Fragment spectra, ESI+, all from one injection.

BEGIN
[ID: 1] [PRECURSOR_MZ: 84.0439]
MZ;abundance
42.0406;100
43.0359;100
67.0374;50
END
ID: Best ion formula, uncertain: C4H6NO+. This scan alone may not settle the call. Much of the strong signal is not assigned to this ion. The spectrum may be mixed. Elutes at 5.8 min.

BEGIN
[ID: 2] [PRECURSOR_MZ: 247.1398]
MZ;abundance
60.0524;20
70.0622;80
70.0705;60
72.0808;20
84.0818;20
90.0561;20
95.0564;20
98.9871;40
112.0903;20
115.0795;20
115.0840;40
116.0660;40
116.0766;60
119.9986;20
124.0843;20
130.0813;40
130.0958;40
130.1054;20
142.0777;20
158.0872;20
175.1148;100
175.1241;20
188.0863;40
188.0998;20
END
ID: Best ion formula, uncertain: C9H19N4O4+. This scan alone may not settle the call. Much of the strong signal is not assigned to this ion. Elutes at 5.7 min.

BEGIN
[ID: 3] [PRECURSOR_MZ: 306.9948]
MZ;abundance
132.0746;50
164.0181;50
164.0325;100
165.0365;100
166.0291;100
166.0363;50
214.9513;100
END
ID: Ion formula C6H14KNaO8P+; adduct and structure open. This ion alone may not settle the call. Elutes at 5.8 min.

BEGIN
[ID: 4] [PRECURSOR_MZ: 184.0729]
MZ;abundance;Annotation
45.0313;10;
56.0477;5;
60.0796;8;C3H10N+ (loss of C2H5O4P)
71.0750;28;
80.9708;8;
86.0973;100;C5H12N+ (loss of H3PO4)
98.9842;87;H4O4P+ (loss of C5H11N)
104.1114;10;
124.9968;83;
END
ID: Ion formula C5H15NO4P+; adduct and structure open. This scan alone may not settle the call. (p = 0.98). Elutes at 5.8 min.

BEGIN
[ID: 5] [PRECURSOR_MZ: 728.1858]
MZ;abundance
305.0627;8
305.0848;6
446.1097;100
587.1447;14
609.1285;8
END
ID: Candidate ion formulas, none certain: C34H34NO17+, score 0.11. Elutes at 5.7 min.

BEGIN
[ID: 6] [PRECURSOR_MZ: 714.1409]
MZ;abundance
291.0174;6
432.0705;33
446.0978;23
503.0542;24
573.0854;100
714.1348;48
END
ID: Candidate ion formulas, none certain: C29H33NO18P+, score 0.34; C31H28N3O17+, score 0.10. Elutes at 5.8 min.

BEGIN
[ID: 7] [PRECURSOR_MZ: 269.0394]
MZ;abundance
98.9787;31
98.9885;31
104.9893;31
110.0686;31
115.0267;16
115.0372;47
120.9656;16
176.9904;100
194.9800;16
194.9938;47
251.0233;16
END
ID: Ion formula C6H15NaO8P+; adduct and structure open. This ion alone may not settle the call. Much of the strong signal is not assigned to this ion. Elutes at 5.8 min.

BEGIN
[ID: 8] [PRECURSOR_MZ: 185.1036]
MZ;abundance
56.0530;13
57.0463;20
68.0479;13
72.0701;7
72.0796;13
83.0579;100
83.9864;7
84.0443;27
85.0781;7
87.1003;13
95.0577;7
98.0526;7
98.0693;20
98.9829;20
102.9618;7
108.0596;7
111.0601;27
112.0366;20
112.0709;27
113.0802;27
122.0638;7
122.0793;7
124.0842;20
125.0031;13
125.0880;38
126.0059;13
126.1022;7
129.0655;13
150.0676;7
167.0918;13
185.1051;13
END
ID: Small ions: 72.0796 C4H10N+, 57.0463 C2H5N2+. Elutes at 5.8 min.

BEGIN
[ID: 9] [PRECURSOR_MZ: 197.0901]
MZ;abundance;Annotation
70.9554;33;
114.9498;33;
152.0676;100;C6H11NNaO2+ (loss of CH3NO)
END
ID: Likely formula C7H14N2O3 ([M+Na]+, ion C7H14N2NaO3+). Likely class: Carboxylic acids and derivatives. This ion alone may not settle the call. (p = 0.91). Elutes at 5.8 min.

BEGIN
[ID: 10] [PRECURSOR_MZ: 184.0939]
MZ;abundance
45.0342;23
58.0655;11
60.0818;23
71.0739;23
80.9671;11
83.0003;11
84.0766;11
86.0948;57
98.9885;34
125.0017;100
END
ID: Ion formula C7H15NNaO3+; adduct and structure open. This ion alone may not settle the call. Elutes at 5.7 min.

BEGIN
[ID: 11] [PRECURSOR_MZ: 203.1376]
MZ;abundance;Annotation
60.0797;5;C3H10N+ (loss of C6H9NO3)
68.0480;5;C4H6N+ (loss of C5H13NO3)
70.0646;14;C4H8N+ (loss of C5H11NO3)
71.0597;5;C3H7N2+ (loss of C6H12O3)
72.0439;29;C3H6NO+ (loss of C6H13NO2)
87.0427;9;C4H7O2+ (loss of C5H12N2O)
98.0582;9;
100.0764;100;C5H10NO+ (loss of C4H9NO2)
112.1067;5;
126.0818;9;
126.0834;5;
126.0928;14;C7H12NO+ (loss of C2H7NO2)
END
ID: [M+H]+ of C9H18N2O3; best candidate, uncertain: N-Acetylisoputreanine, CC(=O)NCCCNCCCC(=O)O. Likely class: Carboxylic acids and derivatives. (p = 0.64). Elutes at 5.7 min.
Ranked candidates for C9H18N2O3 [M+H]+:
  N-Acetylisoputreanine, CC(=O)NCCCNCCCC(=O)O, p=64%
  something else, p=36%

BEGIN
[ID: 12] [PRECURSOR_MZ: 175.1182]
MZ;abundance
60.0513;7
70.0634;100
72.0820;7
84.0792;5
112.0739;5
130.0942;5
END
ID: Ion formula C6H15N4O2+; adduct and structure open. Much of the strong signal is not assigned to this ion. Elutes at 5.7 min.

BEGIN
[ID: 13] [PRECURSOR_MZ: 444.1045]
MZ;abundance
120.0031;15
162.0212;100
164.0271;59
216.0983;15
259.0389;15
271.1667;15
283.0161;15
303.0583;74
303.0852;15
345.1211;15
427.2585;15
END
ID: Precursor loses C2H8NO4P to 303.0852. Candidate ion formulas, none certain: C21H22N3O4S2+, score 0.15. Elutes at 5.7 min.

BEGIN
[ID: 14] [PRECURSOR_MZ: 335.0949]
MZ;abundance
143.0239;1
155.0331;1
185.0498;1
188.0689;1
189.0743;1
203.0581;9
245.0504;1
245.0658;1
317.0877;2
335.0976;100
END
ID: Best ion formula, uncertain: C11H20NaO10+. The call may need more than this one scan. Elutes at 5.8 min.

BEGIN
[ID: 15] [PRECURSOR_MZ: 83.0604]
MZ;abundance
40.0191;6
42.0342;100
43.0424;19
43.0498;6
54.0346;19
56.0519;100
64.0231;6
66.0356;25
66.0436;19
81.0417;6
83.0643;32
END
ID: Ion formula C4H7N2+; adduct and structure open. May be an in-source fragment. Elutes at 5.8 min.

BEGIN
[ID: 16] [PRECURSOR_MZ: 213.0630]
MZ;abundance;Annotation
70.0645;100;C4H8N+ (loss of C3H6KNO3)
72.0748;100;
END
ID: Best ion formula, uncertain: C7H14KN2O3+. This ion alone may not settle the call. (p = 0.75). Elutes at 5.8 min.

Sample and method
Species: Homo sapiens
Acquired on: ABI Sciex 6600 TripleTOF
Material: Cultured cells
Genotype: circLARP2 knockout
Strain: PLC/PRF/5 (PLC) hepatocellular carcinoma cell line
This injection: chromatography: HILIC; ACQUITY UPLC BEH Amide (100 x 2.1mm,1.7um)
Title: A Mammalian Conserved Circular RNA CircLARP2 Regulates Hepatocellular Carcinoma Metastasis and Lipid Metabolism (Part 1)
